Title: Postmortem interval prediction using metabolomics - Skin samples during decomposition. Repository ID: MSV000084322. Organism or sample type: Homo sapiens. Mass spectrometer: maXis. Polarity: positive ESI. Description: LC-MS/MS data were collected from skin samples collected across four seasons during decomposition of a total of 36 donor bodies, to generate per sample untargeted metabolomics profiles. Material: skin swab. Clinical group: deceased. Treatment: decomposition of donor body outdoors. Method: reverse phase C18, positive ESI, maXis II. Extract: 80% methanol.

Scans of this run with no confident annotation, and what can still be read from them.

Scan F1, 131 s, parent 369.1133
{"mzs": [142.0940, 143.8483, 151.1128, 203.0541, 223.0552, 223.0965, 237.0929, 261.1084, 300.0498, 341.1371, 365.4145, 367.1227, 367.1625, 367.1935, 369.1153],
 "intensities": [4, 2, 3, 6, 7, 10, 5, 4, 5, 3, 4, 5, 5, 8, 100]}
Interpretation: Tentative composition C15H22NaO9+. This ion alone may not settle the call.

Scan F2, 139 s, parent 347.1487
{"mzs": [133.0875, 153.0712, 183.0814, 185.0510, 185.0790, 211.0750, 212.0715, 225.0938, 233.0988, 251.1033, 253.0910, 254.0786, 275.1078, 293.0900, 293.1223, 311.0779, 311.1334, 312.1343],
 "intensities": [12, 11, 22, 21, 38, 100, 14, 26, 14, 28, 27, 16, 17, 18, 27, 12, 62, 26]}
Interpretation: Tentative composition C19H23O6+.

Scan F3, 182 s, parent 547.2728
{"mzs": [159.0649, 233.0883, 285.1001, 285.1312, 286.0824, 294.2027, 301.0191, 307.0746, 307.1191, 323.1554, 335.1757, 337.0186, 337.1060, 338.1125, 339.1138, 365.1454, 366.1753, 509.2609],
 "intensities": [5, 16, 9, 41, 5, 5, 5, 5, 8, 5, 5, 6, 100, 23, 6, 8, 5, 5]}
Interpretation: Ion formula C24H44NaO12+; adduct and structure open. This ion alone may not settle the call. Much of the strong signal is not assigned to this ion.
